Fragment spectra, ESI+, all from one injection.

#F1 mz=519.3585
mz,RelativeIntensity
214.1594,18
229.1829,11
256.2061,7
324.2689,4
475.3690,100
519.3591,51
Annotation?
No formula scored well. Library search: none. Elutes at 8.7 min.

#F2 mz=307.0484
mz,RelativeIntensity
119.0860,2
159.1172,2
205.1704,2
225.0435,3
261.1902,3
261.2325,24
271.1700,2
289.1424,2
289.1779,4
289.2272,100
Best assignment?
Likely metal adduct ion. This scan alone may not settle the call. Elutes at 8.9 min.

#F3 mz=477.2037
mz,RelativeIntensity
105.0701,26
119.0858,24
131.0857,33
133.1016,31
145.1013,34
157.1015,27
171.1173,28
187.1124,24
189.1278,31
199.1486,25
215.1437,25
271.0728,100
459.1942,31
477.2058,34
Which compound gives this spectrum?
Low-mass fragments fit 171.1173 C13H15+, 133.1016 C10H13+, 131.0857 C10H11+, 119.0858 C9H11+, 105.0701 C8H9+. No formula scored well. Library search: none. Elutes at 8.9 min.

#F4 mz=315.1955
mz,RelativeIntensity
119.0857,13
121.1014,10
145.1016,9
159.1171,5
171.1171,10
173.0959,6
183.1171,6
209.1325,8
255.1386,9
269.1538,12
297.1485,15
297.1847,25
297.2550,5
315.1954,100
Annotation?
Low-mass fragments fit 171.1171 C13H15+, 159.1171 C12H15+, 121.1014 C9H13+, 119.0857 C9H11+. No formula scored well. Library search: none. Elutes at 8.8 min.

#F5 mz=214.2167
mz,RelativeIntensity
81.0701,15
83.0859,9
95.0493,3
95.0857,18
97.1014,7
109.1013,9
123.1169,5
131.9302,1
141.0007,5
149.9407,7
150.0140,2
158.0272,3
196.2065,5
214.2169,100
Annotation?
Low-mass fragments fit 97.1014 C7H13+, 83.0859 C6H11+. No formula scored well. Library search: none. Elutes at 8.8 min.

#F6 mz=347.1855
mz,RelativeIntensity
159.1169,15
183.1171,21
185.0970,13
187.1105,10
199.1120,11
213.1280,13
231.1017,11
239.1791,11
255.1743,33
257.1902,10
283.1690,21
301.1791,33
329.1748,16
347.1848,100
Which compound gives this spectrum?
Low-mass fragments fit 159.1169 C12H15+. No formula scored well. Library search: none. Elutes at 9.1 min.

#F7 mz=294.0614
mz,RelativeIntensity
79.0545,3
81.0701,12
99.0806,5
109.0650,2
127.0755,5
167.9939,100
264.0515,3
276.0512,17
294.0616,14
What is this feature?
Low-mass fragments fit 81.0701 C6H9+. No formula scored well. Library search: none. Elutes at 8.7 min.

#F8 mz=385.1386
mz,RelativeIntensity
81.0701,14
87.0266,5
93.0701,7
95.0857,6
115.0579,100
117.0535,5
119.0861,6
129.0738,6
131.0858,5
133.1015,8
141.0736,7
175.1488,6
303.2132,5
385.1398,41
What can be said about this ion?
Low-mass fragments fit 133.1015 C10H13+, 119.0861 C9H11+, 95.0857 C7H11+, 93.0701 C7H9+, 81.0701 C6H9+. No formula scored well. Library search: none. Elutes at 8.7 min.

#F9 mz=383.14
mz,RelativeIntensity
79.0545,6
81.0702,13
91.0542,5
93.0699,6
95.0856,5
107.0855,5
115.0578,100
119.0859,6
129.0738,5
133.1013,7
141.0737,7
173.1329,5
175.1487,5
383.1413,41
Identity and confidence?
Low-mass fragments fit 173.1329 C13H17+, 133.1013 C10H13+, 119.0859 C9H11+, 93.0699 C7H9+, 81.0702 C6H9+, 79.0545 C6H7+. No formula scored well. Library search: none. Elutes at 8.7 min.

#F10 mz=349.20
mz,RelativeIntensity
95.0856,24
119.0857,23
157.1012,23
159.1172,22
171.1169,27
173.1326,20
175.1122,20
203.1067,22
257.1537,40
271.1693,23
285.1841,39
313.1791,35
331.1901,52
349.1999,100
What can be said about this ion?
Low-mass fragments fit 173.1326 C13H17+, 171.1169 C13H15+, 159.1172 C12H15+, 119.0857 C9H11+, 95.0856 C7H11+. No formula scored well. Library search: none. Elutes at 8.9 min.

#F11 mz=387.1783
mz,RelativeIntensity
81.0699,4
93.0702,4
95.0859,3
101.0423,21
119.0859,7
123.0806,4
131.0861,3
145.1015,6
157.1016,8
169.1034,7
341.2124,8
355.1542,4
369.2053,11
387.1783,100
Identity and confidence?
Low-mass fragments fit 131.0861 C10H11+, 123.0806 C8H11O+, 119.0859 C9H11+, 95.0859 C7H11+, 93.0702 C7H9+, 81.0699 C6H9+. No formula scored well. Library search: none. Elutes at 8.7 min.

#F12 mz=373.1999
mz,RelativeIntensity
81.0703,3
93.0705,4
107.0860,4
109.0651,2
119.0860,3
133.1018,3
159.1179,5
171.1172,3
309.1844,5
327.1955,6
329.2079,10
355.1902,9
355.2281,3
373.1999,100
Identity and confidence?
Low-mass fragments fit 171.1172 C13H15+, 133.1018 C10H13+, 119.0860 C9H11+, 109.0651 C7H9O+, 107.0860 C8H11+, 93.0705 C7H9+, 81.0703 C6H9+. No formula scored well. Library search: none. Elutes at 8.8 min.

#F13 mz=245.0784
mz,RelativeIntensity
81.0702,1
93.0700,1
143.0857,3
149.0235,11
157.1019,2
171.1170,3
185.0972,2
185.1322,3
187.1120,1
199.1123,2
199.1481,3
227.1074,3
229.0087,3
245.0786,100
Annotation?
Low-mass fragments fit 143.0857 C11H11+, 93.0700 C7H9+, 81.0702 C6H9+. No formula scored well. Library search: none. Elutes at 8.9 min.

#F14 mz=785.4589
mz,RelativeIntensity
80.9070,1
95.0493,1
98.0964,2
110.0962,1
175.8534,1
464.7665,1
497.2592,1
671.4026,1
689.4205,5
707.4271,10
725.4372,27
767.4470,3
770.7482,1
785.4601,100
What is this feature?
Low-mass fragments fit 98.0964 C6H12N+, 95.0493 C6H7O+. No formula scored well. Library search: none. Elutes at 9.1 min.

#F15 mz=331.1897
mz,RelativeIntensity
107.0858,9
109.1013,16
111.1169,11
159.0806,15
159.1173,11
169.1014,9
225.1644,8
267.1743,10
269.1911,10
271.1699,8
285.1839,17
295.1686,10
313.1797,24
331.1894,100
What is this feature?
Low-mass fragments fit 169.1014 C13H13+, 159.1173 C12H15+, 111.1169 C8H15+, 109.1013 C8H13+, 107.0858 C8H11+. No formula scored well. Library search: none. Elutes at 8.9 min.

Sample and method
Source given for the study: environmental samples
MS platform: Q Exactive
Material: seawater dissolved organic matter
Latitude and longitude as deposited: 34.85 N, 121.48 W
Method: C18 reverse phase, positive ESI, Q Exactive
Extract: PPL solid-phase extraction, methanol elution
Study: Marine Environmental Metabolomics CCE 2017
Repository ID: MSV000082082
